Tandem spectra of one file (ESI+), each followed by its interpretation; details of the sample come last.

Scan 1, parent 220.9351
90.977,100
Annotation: Reads as inorganic or metal-containing ion. Estimated probability 0.65. Observed at 2.6 min. Collision energy 30.

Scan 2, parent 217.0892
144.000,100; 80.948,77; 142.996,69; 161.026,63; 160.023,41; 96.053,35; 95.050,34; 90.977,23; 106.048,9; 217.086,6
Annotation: Mass differences fit C4H8 to 161.026. By mass alone: 95.050 C6H7O+. No confident formula. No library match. Observed at 2.5 min. Collision energy 30.

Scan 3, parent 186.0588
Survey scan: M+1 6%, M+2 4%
186.059,100 (precursor); 106.065,6 (C7H8N+ (CH4O2S lost)); 168.048,2 (C8H10NOS+ (H2O lost)); 93.057,1 (C6H7N+•)
Annotation: Best ion formula, uncertain: C8H12NO2S+. The call may need more than this one scan. Estimated probability 0.73. Observed at 2.5 min. Collision energy 30.

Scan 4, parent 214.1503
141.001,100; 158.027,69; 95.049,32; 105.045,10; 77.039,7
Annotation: No confident formula. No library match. The spectrum may be mixed. Observed at 2.5 min. Collision energy 30.

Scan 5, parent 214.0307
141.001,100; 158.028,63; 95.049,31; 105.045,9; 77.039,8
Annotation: No confident formula. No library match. The spectrum may be mixed. Observed at 2.5 min. Collision energy 30.

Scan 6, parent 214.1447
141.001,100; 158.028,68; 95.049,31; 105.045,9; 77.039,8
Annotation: By mass alone: 95.049 C6H7O+. No confident formula. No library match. The spectrum may be mixed. Observed at 2.5 min. Collision energy 30.

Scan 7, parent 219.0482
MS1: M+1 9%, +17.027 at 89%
141.001,100 (C6H5O2S+ from *S(=O)(=O)c1ccccc1); 219.048,94 (precursor); 95.049,67 (C6H7O+ (C6H4OS lost)); 105.045,26; 82.945,25; 90.977,9; 77.039,7 (C6H5+ phenyl)
Annotation: [M+H]+ of C12H10O2S, probably Diphenylsulfone, O=S(=O)(c1ccccc1)c1ccccc1. Class: Benzene and substituted derivatives. Estimated probability 0.87. Observed at 2.6 min. Collision energy 30.
Ranked candidates for C12H10O2S [M+H]+: Diphenylsulfone, O=S(=O)(c1ccccc1)c1ccccc1 (87%); not listed (13%)

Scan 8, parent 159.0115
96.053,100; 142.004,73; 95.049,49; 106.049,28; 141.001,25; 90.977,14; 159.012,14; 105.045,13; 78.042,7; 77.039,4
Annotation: Ion formula C6H7O3S+; adduct and structure open. Some main peaks are unassigned, so the spectrum may be mixed. The spectrum may be mixed. Observed at 2.6 min. Collision energy 30.

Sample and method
Organism or sample type: Homo sapiens
Acquired on: Thermo Q Exactive Plus Orbitrap
Study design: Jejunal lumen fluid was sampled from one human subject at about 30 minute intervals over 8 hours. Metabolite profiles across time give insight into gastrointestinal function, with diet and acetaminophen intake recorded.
Material: jejunum lumen supernatant
Method: CSH, positive mode
Time: time point 6
This injection: factor: Time point 6
Project: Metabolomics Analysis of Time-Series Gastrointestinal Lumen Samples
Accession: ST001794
